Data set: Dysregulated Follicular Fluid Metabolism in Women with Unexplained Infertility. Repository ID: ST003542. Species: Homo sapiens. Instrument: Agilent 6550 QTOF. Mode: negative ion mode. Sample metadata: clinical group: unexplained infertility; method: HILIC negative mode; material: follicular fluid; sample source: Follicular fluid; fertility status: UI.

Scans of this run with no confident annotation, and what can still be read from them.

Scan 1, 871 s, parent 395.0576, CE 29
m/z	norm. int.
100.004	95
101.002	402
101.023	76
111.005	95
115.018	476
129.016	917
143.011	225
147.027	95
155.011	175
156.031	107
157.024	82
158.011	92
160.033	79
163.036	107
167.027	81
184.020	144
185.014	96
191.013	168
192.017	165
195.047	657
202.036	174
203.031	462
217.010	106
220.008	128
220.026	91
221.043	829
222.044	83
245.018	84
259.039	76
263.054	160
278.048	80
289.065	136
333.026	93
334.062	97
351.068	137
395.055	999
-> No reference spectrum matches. No confident formula. Precursor loses CO2 to 351.068. Fragments with one fitting formula: 101.023 C4H5O3-, 100.004 C3H2NO3-.

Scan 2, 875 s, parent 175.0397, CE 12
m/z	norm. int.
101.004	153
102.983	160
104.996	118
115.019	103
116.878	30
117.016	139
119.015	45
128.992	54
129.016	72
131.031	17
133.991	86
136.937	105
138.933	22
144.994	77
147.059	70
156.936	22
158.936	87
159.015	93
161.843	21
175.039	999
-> Best ion formula, uncertain: C10H7O3-. A better scan would help confirm this.

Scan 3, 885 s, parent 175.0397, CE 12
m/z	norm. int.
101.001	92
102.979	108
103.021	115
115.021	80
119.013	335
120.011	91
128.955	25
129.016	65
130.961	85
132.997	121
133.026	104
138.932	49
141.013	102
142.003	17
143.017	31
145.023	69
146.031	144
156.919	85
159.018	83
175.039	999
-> Best ion formula, uncertain: C10H7O3-. A better scan would help confirm this.

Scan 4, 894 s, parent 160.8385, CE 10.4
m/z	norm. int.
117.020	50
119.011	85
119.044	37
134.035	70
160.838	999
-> Reads as inorganic or metal-containing ion. A better scan would help confirm this.

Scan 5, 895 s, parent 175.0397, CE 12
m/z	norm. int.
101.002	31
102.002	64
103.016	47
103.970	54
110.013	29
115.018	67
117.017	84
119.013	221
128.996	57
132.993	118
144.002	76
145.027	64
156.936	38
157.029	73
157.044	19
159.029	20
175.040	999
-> Best ion formula, uncertain: C10H7O3-. A better scan would help confirm this.

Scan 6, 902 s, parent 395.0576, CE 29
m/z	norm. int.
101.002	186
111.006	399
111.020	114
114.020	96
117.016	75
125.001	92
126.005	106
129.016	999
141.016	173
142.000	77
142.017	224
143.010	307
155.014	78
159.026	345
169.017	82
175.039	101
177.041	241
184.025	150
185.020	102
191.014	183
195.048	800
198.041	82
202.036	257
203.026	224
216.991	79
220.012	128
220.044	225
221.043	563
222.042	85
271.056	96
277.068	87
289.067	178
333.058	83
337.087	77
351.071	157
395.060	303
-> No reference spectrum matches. Tentative formulas, best first: C11H16N4O10P- 0.36. Fragments with one fitting formula: 114.020 C4H4NO3-.

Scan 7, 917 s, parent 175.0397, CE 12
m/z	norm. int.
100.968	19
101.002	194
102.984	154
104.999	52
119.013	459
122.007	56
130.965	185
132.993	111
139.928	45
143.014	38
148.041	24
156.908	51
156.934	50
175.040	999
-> Likely calcium adduct ion: CaC4H11N2O3-.

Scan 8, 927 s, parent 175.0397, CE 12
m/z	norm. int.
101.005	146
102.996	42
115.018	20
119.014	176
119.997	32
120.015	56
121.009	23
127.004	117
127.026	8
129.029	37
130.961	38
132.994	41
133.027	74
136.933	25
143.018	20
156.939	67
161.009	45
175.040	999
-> Best ion formula, uncertain: C10H7O3-. A better scan would help confirm this.

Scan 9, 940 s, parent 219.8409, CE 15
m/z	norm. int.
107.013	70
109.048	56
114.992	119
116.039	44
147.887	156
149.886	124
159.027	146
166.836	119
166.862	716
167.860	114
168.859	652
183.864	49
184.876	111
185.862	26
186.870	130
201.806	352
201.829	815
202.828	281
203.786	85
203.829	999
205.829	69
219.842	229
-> Reads as inorganic or metal-containing ion.

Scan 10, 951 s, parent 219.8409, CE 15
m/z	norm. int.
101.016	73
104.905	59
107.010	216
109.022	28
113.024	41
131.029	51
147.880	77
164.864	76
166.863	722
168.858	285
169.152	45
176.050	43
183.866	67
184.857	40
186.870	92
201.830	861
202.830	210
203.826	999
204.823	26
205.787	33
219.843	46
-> Reads as inorganic or metal-containing ion.

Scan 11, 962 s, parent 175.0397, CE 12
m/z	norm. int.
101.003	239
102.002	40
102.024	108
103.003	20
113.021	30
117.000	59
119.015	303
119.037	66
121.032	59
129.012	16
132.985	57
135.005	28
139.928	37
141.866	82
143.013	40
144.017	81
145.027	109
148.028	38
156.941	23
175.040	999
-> The ion is C10H7O3-. A better scan would help confirm this.

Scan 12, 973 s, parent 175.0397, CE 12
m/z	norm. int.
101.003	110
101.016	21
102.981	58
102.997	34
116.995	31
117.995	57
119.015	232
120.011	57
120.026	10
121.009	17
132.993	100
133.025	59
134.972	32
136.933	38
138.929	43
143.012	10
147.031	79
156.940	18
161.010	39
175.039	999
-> The ion is C10H7O3-. A better scan would help confirm this.

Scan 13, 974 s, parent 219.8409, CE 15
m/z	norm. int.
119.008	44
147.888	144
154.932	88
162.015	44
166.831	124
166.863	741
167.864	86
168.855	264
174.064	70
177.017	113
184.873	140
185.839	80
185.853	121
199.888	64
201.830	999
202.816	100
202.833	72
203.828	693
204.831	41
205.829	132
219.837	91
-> Reads as inorganic or metal-containing ion.

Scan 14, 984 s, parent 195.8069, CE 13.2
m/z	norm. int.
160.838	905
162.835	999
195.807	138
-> Reads as inorganic or metal-containing ion.

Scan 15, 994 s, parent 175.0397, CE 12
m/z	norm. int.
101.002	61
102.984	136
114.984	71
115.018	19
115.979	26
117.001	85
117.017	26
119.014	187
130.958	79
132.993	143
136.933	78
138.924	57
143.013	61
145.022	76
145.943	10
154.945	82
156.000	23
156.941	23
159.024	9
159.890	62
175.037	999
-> Best ion formula, uncertain: C10H7O3-. A better scan would help confirm this.

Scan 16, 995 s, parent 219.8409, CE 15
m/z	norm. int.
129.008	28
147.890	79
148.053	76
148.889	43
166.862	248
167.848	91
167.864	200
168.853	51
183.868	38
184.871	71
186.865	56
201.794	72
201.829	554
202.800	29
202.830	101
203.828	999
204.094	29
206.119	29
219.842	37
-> Reads as inorganic or metal-containing ion.
